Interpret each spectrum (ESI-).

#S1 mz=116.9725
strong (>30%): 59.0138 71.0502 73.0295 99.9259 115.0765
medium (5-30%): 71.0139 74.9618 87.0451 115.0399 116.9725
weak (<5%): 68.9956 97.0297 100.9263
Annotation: No formula scored well. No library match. It comes off at 11.6 min. Collision energy 30.

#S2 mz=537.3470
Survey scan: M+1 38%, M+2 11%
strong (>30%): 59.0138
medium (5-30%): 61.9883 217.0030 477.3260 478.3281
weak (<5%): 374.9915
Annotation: Precursor loses C2H4O2 to 477.3260. Low-mass fragments fit 59.0138 C2H3O2-. No formula scored well. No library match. It comes off at 11.6 min. Collision energy 30.

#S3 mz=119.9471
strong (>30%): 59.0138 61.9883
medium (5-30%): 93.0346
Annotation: No formula scored well. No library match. It comes off at 11.6 min. Collision energy 30.

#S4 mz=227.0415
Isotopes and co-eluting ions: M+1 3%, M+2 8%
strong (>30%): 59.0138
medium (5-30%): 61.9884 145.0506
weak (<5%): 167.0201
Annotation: Candidate ion formulas, none certain: C7H15O4S2- 0.76; C6H11O9- 0.17. The first would be C7H16O4S2 as [M-H]-. Under C7H15O4S2-: main product ions: 167.0201 C5H11O2S2-, 145.0506 C6H9O4-, 59.0138 C2H3O2-. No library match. It comes off at 11.6 min. Collision energy 30.

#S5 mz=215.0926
strong (>30%): 59.0138 [C2H3O2-] 174.9924
medium (5-30%): 154.9474
Annotation: Tentative composition C10H15O5-. (p = 0.76) The spectrum may be mixed. It comes off at 11.6 min. Collision energy 30.

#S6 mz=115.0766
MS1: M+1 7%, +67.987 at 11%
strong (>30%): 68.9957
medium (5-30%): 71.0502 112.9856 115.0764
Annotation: Ion C6H11O2-, likely [M-H]- of C6H12O2; structure open. Much of the strong signal is not assigned to this ion. It comes off at 11.7 min. Collision energy 30.

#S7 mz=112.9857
strong (>30%): 68.9957 [CF3- loss of CO2]
medium (5-30%): 112.9856 [C2F3O2- (precursor)]
Annotation: [M-H]- of C2HF3O2; best candidate, uncertain: Trifluoroacetic acid, O=C(O)C(F)(F)F. Class: Carboxylic acids and derivatives. (p = 0.54). It comes off at 11.7 min. Collision energy 30.
Possible structures for C2HF3O2 [M-H]- (probability): 0.54 Trifluoroacetic acid, O=C(O)C(F)(F)F | 0.10 2,2-difluoro-2-hydroxyacetyl fluoride, O=C(F)C(O)(F)F | 0.05 difluoromethyl carbonofluoridate, O=C(F)OC(F)F | 0.31 not listed

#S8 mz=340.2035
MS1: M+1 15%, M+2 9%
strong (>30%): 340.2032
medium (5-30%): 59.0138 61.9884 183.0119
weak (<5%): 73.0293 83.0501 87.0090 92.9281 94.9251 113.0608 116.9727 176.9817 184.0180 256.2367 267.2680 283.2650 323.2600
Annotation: Ion formula C19H31O3S-; adduct and structure open. The selected precursor is its M+1 isotope peak. (p = 0.91). It comes off at 11.7 min. Collision energy 30.

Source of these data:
Species: Homo sapiens
MS platform: Thermo Q Exactive Orbitrap
This injection: material: blood serum; treatment: placebo; clinical group: healthy control; chromatography: Reversed phase; ACQUITY UPLC BEH C18 (50 x 2.1 mm, 1.7 µm); sample source: Blood serum
Project: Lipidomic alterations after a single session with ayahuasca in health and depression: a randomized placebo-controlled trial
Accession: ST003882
